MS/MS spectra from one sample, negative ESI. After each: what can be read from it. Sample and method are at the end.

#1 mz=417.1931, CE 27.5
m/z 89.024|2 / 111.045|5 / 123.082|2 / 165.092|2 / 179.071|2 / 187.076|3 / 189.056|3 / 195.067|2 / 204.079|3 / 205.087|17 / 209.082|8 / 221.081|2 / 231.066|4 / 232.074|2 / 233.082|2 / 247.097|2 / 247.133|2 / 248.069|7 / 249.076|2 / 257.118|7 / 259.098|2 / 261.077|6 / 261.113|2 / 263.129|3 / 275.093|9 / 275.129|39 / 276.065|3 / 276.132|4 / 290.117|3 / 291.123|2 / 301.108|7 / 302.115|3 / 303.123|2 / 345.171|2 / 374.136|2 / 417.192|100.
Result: By mass alone: 123.082 C8H11O-, 111.045 C6H7O2-. Candidate ion formulas, none certain: C23H29O7- (89% of fragment height). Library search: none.

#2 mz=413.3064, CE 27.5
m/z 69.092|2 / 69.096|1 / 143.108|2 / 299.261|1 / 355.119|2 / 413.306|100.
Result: Tentative composition C27H41O3-.

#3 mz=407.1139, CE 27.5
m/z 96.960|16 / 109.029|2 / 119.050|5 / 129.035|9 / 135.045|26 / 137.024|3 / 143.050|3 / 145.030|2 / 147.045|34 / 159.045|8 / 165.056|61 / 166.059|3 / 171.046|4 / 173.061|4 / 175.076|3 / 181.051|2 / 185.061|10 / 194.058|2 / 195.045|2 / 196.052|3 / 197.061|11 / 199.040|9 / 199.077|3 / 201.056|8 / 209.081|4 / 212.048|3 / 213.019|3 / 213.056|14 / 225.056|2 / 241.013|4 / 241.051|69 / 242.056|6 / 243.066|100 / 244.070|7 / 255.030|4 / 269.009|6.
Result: Tentative composition C23H19O7-.
Assigned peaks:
  119.050 C8H7O-
  129.035 C9H5O-
  135.045 C8H7O2-
  147.045 C9H7O2-
  159.045 C10H7O2-
  165.056 C9H9O3-
  173.061 C11H9O2-
  185.061 C12H9O2-
  197.061 C13H9O2-
  199.040 C12H7O3-
  201.056 C12H9O3-
  209.081 C11H13O4- loss of C12H6O3
  213.056 C13H9O3- loss of C10H10O4
  241.051 C14H9O4- loss of C9H10O3
  243.066 C14H11O4- loss of C9H8O3

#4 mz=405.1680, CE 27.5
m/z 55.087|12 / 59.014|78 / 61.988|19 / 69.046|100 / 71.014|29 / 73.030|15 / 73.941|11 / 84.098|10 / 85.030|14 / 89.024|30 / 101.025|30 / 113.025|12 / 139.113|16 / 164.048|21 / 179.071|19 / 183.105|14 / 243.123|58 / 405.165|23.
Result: By mass alone: 139.113 C9H15O-, 113.025 C5H5O3-, 101.025 C4H5O3-, 89.024 C3H5O3-, 85.030 C4H5O2-, 73.030 C3H5O2-, 71.014 C3H3O2-, 69.046 C3H5N2-, 59.014 C2H3O2-. Formula: undetermined. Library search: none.

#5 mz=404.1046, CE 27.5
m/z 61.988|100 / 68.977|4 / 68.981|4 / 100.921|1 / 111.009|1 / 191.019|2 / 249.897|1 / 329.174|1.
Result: Candidate ion formulas, none certain: C12H22NO14- (64% of fragment height). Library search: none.

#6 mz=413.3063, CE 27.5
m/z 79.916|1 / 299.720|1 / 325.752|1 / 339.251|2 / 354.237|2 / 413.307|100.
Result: Tentative composition C27H41O3-.

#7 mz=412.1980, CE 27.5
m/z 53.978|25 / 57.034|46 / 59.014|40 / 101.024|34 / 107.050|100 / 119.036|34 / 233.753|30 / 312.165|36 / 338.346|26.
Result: Tentative composition C20H30NO8-.
Assigned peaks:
  57.034 C3H5O-
  59.014 C2H3O2-
  101.024 C4H5O3-
  107.050 C7H7O-
  119.036 C4H7O4-

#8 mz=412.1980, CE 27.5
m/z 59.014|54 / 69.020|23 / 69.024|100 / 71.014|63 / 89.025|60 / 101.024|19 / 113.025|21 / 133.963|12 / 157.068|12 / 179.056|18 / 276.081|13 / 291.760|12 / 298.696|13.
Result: Tentative composition C20H30NO8-.
Assigned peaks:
  59.014 C2H3O2-
  71.014 C3H3O2-
  89.025 C3H5O3-
  101.024 C4H5O3-
  113.025 C5H5O3-
  179.056 C6H11O6-

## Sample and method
Study organism: Callistemon rigidus
Instrument: Q Exactive
Data set: Reference metabolome of Callistemon rigidus, several tissues, redundant spectra removed
